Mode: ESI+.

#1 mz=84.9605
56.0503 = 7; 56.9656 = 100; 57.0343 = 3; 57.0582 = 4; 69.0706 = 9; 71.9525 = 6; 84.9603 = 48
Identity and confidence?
Losses from the precursor: CO to 56.9656. Observed at 2.1 min.

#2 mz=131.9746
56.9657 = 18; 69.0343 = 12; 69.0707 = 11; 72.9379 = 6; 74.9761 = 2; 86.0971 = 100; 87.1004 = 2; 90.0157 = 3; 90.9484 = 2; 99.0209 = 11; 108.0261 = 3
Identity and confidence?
Likely inorganic or metal-containing ion. This scan alone may not settle the call. Observed at 2.1 min.

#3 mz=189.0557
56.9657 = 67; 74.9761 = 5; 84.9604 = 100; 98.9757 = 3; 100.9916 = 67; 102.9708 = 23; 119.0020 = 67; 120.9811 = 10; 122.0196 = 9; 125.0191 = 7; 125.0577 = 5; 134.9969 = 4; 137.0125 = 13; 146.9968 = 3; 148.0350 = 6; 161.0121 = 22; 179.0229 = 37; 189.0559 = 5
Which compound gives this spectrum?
Reads as calcium adduct ion (CaC8H14ONa+). Observed at 2.1 min.

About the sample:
Source: Equus caballus
Material: blood plasma
Method: dd-MS2 acquisition
Health: equine metabolic syndrome (EMS treated group)
Project: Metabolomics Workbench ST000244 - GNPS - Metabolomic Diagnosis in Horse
Tags: Metabolomics Workbench, ST000244, comparison
Repository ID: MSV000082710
